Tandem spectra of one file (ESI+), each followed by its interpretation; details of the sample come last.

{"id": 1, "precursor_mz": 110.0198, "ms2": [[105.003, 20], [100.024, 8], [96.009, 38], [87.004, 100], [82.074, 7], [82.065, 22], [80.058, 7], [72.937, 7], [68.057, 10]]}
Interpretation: Likely magnesium adduct ion: MgC2H4N3O+. This scan alone may not settle the call. Observed at 9.9 min.

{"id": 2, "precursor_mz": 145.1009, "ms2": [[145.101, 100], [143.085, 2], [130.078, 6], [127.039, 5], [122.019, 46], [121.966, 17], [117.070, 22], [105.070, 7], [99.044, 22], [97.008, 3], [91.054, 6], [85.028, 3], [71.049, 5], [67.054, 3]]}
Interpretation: Tentative composition C11H13+. Observed at 9.9 min.

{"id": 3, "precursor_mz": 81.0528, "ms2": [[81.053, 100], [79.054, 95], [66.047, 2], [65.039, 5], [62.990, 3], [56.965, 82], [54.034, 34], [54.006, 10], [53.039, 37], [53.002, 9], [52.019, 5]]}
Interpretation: Unknown. Observed at 9.9 min.

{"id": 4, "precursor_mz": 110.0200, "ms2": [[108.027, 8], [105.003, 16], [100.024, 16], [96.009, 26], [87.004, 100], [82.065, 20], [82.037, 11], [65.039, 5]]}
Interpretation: Likely magnesium adduct ion: MgC2H4N3O+. This scan alone may not settle the call. Observed at 10.0 min.

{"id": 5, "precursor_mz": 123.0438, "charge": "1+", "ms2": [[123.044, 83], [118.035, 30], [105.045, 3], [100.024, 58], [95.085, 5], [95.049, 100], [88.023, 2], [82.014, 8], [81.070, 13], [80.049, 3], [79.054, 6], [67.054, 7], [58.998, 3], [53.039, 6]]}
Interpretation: Ion C7H7O2+, likely [M+H]+ of C7H6O2; structure open. Observed at 10.0 min.

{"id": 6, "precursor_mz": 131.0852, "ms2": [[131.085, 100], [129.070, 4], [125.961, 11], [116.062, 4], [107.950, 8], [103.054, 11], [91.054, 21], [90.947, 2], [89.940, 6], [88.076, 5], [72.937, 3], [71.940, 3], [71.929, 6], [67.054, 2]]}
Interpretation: Ion formula C10H11+; adduct and structure open. Observed at 10.1 min.

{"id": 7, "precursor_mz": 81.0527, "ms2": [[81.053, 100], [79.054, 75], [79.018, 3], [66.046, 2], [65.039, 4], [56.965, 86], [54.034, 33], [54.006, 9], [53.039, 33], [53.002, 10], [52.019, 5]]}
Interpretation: No confident match or formula. Observed at 10.1 min.

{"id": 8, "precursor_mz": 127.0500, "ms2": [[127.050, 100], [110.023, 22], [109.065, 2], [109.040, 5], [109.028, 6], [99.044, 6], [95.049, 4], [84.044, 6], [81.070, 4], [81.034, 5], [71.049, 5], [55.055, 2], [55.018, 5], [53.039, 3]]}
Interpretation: [M+H]+ of C5H6N2O2, probably Thymine, Cc1cnc(O)nc1O. Class: Diazines. Observed at 10.1 min.
Peaks:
  m/z 53.039 C4H5+ (loss of CH2N2O2)
  m/z 55.018 C3H3O+ (loss of C2H4N2O)
  m/z 55.055 C4H7+ (loss of CN2O2)
  m/z 71.049 C4H7O+ (loss of CN2O)
  m/z 84.044 C4H6NO+ (loss of HNCO)
  m/z 109.040 C5H5N2O+ (loss of H2O)
  m/z 110.023 C5H4NO2+ (loss of NH3)
  m/z 127.050 C5H7N2O2+ (precursor)
Possible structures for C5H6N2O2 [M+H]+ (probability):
  Thymine, Cc1cnc(O)nc1O 87%
  none of these 13%

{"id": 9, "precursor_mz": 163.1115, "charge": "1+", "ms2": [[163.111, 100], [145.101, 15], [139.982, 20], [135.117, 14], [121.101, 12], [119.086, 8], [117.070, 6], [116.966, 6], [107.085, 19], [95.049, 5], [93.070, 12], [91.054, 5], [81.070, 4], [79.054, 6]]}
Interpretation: Ion formula C11H15O+; adduct and structure open. Observed at 10.1 min.
Peaks:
  m/z 79.054 C6H7+ (loss of C5H8O)
  m/z 81.070 C6H9+ (loss of C5H6O)
  m/z 91.054 C7H7+ (loss of C4H8O)
  m/z 93.070 C7H9+ (loss of C4H6O)
  m/z 95.049 C6H7O+ (loss of C5H8)
  m/z 107.085 C8H11+ (loss of C3H4O)
  m/z 117.070 C9H9+ (loss of C2H6O)
  m/z 119.086 C9H11+ (loss of C2H4O)
  m/z 121.101 C9H13+ (loss of C2H2O)
  m/z 135.117 C10H15+ (loss of CO)
  m/z 145.101 C11H13+ (loss of H2O)
  m/z 163.111 C11H15O+ (precursor)

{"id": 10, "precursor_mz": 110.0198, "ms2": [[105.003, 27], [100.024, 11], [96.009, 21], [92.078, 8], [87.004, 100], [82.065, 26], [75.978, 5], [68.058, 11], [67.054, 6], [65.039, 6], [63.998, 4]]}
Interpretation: Likely magnesium adduct ion: MgC2H4N3O+. This scan alone may not settle the call. Observed at 10.2 min.

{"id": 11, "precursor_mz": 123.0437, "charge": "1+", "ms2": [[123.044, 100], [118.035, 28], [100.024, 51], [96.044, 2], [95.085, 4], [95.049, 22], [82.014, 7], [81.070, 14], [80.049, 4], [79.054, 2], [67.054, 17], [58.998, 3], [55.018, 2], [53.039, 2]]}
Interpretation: Ion C7H7O2+, likely [M+H]+ of C7H6O2; structure open. Observed at 10.2 min.

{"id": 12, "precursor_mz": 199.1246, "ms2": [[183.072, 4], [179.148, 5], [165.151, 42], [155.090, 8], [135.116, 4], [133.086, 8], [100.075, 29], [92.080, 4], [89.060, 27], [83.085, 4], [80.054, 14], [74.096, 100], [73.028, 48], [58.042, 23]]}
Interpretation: Small ions: 74.096 C4H12N+. Observed at 10.2 min.

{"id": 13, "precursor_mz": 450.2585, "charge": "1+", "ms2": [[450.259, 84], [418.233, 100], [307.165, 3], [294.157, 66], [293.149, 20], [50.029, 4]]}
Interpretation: Tentative composition C23H36N3O6+. This scan alone may not settle the call. Observed at 10.2 min.
Peaks:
  m/z 293.149 C15H21N2O4+
  m/z 294.157 C15H22N2O4+•
  m/z 418.233 C22H32N3O5+ (loss of CH4O)
  m/z 450.259 C23H36N3O6+ (precursor)

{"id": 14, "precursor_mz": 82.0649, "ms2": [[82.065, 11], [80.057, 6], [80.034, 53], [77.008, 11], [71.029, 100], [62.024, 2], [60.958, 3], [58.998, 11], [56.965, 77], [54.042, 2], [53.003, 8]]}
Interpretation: Ion formula C5H8N+; adduct and structure open. This ion alone may not settle the call. Some main peaks are unassigned, so the spectrum may be mixed. Observed at 10.3 min.

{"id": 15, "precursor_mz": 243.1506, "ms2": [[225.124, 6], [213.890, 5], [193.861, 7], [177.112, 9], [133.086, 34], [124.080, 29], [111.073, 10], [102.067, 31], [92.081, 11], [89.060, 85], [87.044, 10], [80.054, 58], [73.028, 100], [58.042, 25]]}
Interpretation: Unassigned. Observed at 10.3 min.

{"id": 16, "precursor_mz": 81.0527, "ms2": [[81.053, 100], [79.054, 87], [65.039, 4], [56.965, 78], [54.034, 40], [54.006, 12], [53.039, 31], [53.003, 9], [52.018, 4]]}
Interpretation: Not annotated. Observed at 10.3 min.

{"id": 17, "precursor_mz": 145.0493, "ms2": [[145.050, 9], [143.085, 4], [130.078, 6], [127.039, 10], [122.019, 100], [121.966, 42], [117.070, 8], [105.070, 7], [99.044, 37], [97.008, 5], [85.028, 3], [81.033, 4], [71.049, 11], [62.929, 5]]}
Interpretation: Ion formula C6H9O4+; adduct and structure open. Observed at 10.4 min.

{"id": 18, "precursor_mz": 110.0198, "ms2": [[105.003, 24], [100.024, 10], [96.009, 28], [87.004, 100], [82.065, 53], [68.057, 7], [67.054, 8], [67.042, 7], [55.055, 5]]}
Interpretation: Likely magnesium adduct ion: MgC2H4N3O+. This scan alone may not settle the call. Observed at 10.4 min.

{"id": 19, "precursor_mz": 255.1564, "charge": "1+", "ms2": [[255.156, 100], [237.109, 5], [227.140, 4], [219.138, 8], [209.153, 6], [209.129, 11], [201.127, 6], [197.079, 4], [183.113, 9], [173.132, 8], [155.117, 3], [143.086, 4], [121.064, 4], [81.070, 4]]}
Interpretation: No annotation. Observed at 10.5 min.

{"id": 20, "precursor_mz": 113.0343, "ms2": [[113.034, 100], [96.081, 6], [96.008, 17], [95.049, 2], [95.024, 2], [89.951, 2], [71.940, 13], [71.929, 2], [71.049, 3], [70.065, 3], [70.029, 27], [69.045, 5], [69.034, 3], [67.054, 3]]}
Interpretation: [M+H]+ of C4H4N2O2; best candidate, uncertain: Uracil, O=c1cc[nH]c(=O)[nH]1. Observed at 10.5 min.
Peaks:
  m/z 69.045 C3H5N2+ (loss of CO2)
  m/z 70.029 C3H4NO+ (loss of HNCO)
  m/z 95.024 C4H3N2O+ (loss of H2O)
  m/z 96.008 C4H2NO2+ (loss of NH3)
  m/z 113.034 C4H5N2O2+ (precursor)
Possible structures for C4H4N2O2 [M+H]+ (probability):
  Uracil, O=c1cc[nH]c(=O)[nH]1 63%
  none of these 37%

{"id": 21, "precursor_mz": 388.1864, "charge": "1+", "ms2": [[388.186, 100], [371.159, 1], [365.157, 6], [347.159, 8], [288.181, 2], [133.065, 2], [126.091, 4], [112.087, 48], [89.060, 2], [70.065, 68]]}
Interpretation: Tentative formulas, best first: C20H26N3O5+ 0.54. The first would be C20H25N3O5 as [M+H]+. Assuming C20H26N3O5+: peaks explained: 347.159 C18H23N2O5+, 126.091 C7H12NO+, 112.087 C5H10N3+, 70.065 C4H8N+. Observed at 10.5 min.

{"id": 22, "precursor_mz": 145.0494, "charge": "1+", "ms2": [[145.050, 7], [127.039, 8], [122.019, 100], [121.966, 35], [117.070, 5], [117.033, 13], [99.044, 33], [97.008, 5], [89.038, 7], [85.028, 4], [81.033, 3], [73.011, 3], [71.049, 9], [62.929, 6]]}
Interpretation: Ion formula C6H9O4+; adduct and structure open. Some main peaks are unassigned, so the spectrum may be mixed. Observed at 10.5 min.

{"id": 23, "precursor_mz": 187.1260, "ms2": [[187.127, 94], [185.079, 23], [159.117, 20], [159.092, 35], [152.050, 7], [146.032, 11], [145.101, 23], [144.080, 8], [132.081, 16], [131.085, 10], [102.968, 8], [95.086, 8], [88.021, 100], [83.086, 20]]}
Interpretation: Ion formula C9H19N2S+; adduct and structure open. This scan alone may not settle the call. Observed at 10.5 min.

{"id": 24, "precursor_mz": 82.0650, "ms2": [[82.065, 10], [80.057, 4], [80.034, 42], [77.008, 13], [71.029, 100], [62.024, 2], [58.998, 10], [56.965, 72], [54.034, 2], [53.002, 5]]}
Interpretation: Ion formula C5H8N+; adduct and structure open. This ion alone may not settle the call. Some main peaks are unassigned, so the spectrum may be mixed. Observed at 10.5 min.

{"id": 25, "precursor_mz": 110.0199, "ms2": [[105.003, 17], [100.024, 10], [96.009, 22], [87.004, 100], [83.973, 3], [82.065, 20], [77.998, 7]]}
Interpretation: Likely magnesium adduct ion: MgC2H4N3O+. This scan alone may not settle the call. Observed at 10.5 min.

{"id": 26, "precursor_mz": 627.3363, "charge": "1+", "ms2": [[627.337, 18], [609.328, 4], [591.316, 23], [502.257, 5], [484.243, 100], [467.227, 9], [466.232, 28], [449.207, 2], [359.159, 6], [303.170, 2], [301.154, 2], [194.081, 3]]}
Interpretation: Ion C33H47N4O8+, likely [M+H]+ of C33H46N4O8; structure open. Observed at 10.6 min.
Peaks:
  m/z 359.159 C19H23N2O5+
  m/z 466.232 C26H32N3O5+
  m/z 467.227 C25H31N4O5+
  m/z 484.243 C26H34N3O6+
  m/z 502.257 C31H36NO5+
  m/z 591.316 C33H43N4O6+ (loss of 2 H2O)
  m/z 609.328 C33H45N4O7+ (loss of H2O)
  m/z 627.337 C33H47N4O8+ (precursor)

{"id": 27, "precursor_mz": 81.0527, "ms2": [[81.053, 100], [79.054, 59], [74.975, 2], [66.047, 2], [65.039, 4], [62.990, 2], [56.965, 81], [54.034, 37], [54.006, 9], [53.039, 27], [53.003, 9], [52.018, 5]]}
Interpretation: Not annotated. Observed at 10.6 min.

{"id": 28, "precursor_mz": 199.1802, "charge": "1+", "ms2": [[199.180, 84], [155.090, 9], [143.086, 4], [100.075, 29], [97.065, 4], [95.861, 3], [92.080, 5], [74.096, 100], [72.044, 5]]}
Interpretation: Ion C11H23N2O+, likely [M+H]+ of C11H22N2O; structure open. Class: Organic carbonic acids and derivatives. Observed at 10.6 min.
Peaks:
  m/z 72.044 C3H6NO+
  m/z 74.096 C4H12N+
  m/z 100.075 C5H10NO+ (loss of C6H13N)
  m/z 199.180 C11H23N2O+ (precursor)
Possible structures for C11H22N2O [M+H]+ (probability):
  3-cyclohexyl-1,1-diethylurea, CCN(CC)C(=O)NC1CCCCC1 12%
  none of these 88%

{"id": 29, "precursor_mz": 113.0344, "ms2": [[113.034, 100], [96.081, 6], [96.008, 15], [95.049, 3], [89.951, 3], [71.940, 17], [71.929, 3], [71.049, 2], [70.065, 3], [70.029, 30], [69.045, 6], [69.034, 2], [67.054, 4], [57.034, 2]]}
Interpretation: [M+H]+ of C4H4N2O2; best candidate, uncertain: Uracil, O=c1cc[nH]c(=O)[nH]1. Observed at 10.6 min.
Peaks:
  m/z 57.034 C3H5O+ (loss of CN2O)
  m/z 69.045 C3H5N2+ (loss of CO2)
  m/z 70.029 C3H4NO+ (loss of HNCO)
  m/z 96.008 C4H2NO2+ (loss of NH3)
  m/z 113.034 C4H5N2O2+ (precursor)
Possible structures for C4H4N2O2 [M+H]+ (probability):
  Uracil, O=c1cc[nH]c(=O)[nH]1 63%
  none of these 37%

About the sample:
Species: Homo sapiens
Run details: material: stool; extract: lyophilized; treatment: vegan diet; method: LC-MS/MS positive, data-dependent MS2 setting IE2
Project: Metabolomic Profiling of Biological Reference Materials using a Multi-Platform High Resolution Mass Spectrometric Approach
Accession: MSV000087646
